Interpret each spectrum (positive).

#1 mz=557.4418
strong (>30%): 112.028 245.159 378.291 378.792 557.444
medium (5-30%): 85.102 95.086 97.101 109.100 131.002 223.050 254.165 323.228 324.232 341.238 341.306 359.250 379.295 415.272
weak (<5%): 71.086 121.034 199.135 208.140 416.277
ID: Small ions: 109.100 C8H13+, 97.101 C7H13+, 95.086 C7H11+, 85.102 C6H13+. Elutes at 16.3 min.

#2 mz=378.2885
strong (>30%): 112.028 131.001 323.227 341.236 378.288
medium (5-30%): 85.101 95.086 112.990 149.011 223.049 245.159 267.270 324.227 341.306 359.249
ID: Small ions: 95.086 C7H11+, 85.101 C6H13+. Elutes at 16.3 min.

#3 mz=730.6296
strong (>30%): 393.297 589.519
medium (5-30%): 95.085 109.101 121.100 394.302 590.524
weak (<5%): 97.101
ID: Small ions: 121.100 C9H13+, 109.101 C8H13+, 95.085 C7H11+. Elutes at 17.9 min.

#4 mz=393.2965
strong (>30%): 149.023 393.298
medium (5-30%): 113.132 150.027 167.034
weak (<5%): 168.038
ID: C22H42NaO4+; most likely C22H42O4 as [M+Na]+. No structure assigned. Elutes at 17.9 min.

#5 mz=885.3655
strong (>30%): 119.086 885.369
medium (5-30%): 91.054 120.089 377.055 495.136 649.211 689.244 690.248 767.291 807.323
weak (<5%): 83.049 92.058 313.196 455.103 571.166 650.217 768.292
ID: Tentatively CC(C)(c1ccccc1)c1ccc(OP2(=O)OCC3(CO2)COP(=O)(Oc2ccc(C(C)(C)c4ccccc4)cc2C(C)(C)c2ccccc2)OC3)c(C(C)(C)c2ccccc2)c1 (C53H58O8P2, [M+H]+). This scan alone may not settle the call. (p = 0.52). Elutes at 18.0 min.
Annotated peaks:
  91.054 = C7H7+
  119.086 = C9H11+
  689.244 = C45H38O5P+ (loss of C8H21O3P)
  885.369 = precursor
Chance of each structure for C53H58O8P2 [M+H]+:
  CC(C)(c1ccccc1)c1ccc(OP2(=O)OCC3(CO2)COP(=O)(Oc2ccc(C(C)(C)c4ccccc4)cc2C(C)(C)c2ccccc2)OC3)c(C(C)(C)c2ccccc2)c1 (52%)
  none of these (48%)

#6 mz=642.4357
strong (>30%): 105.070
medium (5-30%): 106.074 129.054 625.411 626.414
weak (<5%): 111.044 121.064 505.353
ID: Tentative composition C38H60NO7+. (p = 0.63). Elutes at 19.0 min.
Annotated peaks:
  105.070 = C8H9+
  111.044 = C6H7O2+
  129.054 = C6H9O3+
  625.411 = C38H57O7+ (loss of NH3)
Chance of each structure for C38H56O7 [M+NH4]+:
  CCCCCCCCCCCCCCCC(=O)OCC(O)C1OC(c2ccc(C)cc2)OC2COC(c3ccc(C)cc3)OC21 (in silico) (16%)
  none of these (84%)

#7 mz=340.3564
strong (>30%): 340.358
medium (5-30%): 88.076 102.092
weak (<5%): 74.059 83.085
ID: [M+H]+ of C22H45NO; a weak lead is Docosanamide, CCCCCCCCCCCCCCCCCCCCCC(N)=O or something close to it. Likely class: Fatty Acyls. (p = 0.69). Elutes at 19.1 min.
Annotated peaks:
  74.059 = C3H8NO+
  83.085 = C6H11+
  88.076 = C4H10NO+
  102.092 = C5H12NO+
  340.358 = precursor
Chance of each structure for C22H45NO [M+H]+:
  Docosanamide, CCCCCCCCCCCCCCCCCCCCCC(N)=O (69%)
  amylamine-C17:0, CCCCCCCCCCCCCCCCC(=O)NCCCCC (3%)
  none of these (28%)

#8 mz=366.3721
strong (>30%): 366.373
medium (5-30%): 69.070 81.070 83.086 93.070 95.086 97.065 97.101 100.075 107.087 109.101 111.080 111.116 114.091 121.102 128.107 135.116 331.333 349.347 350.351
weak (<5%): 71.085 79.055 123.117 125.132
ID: C24H48NO+; most likely C24H47NO as [M+H]+. No structure assigned. Likely class: Fatty Acyls. (p = 0.92). Elutes at 19.2 min.
Annotated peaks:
  69.070 = C5H9+
  71.085 = C5H11+
  79.055 = C6H7+
  81.070 = C6H9+
  83.086 = C6H11+
  93.070 = C7H9+
  95.086 = C7H11+
  97.065 = C6H9O+
  97.101 = C7H13+
  100.075 = C5H10NO+
  109.101 = C8H13+
  111.080 = C7H11O+
  111.116 = C8H15+
  114.091 = C6H12NO+
  121.102 = C9H13+
  123.117 = C9H15+
  125.132 = C9H17+
  128.107 = C7H14NO+
  135.116 = C10H15+
  349.347 = C24H45O+ (loss of NH3)
  366.373 = precursor

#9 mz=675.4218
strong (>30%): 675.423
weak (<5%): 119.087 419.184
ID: Tentative composition C40H60NaO7+. Another ion of the same compound would help confirm this. Elutes at 19.2 min.

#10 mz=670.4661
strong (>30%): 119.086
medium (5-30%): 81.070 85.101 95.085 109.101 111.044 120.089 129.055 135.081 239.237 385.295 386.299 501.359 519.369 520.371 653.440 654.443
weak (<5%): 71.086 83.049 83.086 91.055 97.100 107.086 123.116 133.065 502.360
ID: Tentative composition C40H64NO7+. (p = 0.70). Elutes at 19.2 min.
Annotated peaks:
  81.070 = C6H9+
  85.101 = C6H13+
  95.085 = C7H11+
  109.101 = C8H13+
  111.044 = C6H7O2+
  119.086 = C9H11+
  123.116 = C9H15+
  129.055 = C6H9O3+
  239.237 = C16H31O+
  385.295 = C22H41O5+
  519.369 = C31H51O6+ (loss of C9H13NO)
  653.440 = C40H61O7+ (loss of NH3)
Chance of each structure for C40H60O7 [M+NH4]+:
  CCCCCCCCCCCCCCCC(=O)OCC(O)C1OC(c2ccc(C)c(C)c2)OC2COC(c3ccc(C)c(C)c3)OC21 (in silico) (11%)
  CCCCCCCCCCCCCCCC(=O)OC(CO)C1OC(c2ccc(C)c(C)c2)OC2COC(c3ccc(C)c(C)c3)OC21 (in silico) (3%)
  none of these (86%)

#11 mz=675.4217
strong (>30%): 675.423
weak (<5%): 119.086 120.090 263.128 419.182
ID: C40H60NaO7+; most likely C40H60O7 as [M+Na]+. No structure assigned. (p = 0.75). Elutes at 19.5 min.
Annotated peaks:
  119.086 = C9H11+
  263.128 = C15H19O4+
  419.182 = C24H28NaO5+
  675.423 = precursor
Chance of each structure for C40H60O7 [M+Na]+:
  CCCCCCCCCCCCCCCC(=O)OCC(O)C1OC(c2ccc(C)c(C)c2)OC2COC(c3ccc(C)c(C)c3)OC21 (in silico) (7%)
  CCCCCCCCCCCCCCCC(=O)OCC(O)C1OC(c2ccc(CC)cc2)OC2COC(c3ccc(CC)cc3)OC21 (in silico) (4%)
  CCCCCCCCCCCCCCCC(=O)OC(CO)C1OC(c2ccc(C)c(C)c2)OC2COC(c3ccc(C)c(C)c3)OC21 (in silico) (3%)
  none of these (86%)

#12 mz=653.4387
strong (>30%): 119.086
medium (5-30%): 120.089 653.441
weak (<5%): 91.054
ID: Tentative composition C40H61O7+. Another ion of the same compound would help confirm this. (p = 0.75). Elutes at 19.5 min.
Annotated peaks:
  91.054 = C7H7+
  119.086 = C9H11+
  653.441 = precursor

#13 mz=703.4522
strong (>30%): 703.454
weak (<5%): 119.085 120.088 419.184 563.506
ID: Tentative composition C42H64NaO7+. This scan alone may not settle the call. Elutes at 20.2 min.

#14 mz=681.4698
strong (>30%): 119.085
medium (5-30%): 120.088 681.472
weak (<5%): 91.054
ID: Tentative composition C42H65O7+. Another ion of the same compound would help confirm this. (p = 0.71). Elutes at 20.3 min.
Annotated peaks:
  119.085 = C9H11+
  681.472 = precursor

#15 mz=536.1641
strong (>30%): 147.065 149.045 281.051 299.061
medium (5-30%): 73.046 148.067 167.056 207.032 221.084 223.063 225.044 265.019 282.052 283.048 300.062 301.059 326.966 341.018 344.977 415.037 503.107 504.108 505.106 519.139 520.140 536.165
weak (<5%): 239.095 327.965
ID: Neutral losses: NH3 to 519.139. Small ions: 167.056 C6H7N4O2+. Elutes at 20.7 min.

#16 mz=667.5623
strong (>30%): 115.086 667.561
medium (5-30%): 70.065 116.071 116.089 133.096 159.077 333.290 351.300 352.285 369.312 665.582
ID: C39H75N2O6+; most likely C39H74N2O6 as [M+H]+. No structure assigned. Likely class: Carboxylic acids and derivatives. (p = 0.86). Elutes at 22.5 min.
Annotated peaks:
  70.065 = C4H8N+
  115.086 = C5H11N2O+
  116.071 = C5H10NO2+
  133.096 = C5H13N2O2+
  333.290 = C21H37N2O+
  351.300 = C21H39N2O2+
  352.285 = C21H38NO3+
  369.312 = C21H41N2O3+
  667.561 = precursor
Chance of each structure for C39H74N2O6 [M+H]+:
  CCCCCCC=CCCCCCCCC(O)CC(=O)OC(CCCCCCCCCCCCC)CC(=O)NC(CCCN)C(=O)O (in silico) (11%)
  none of these (89%)

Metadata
Source: Burkholderia
Mass spectrometer: impact
This injection: strain: Burkholderia multivorans CF-2; extract: ethyl acetate; medium: LB; time: 24 h
Dataset: Burkholderia trimethoprim LB
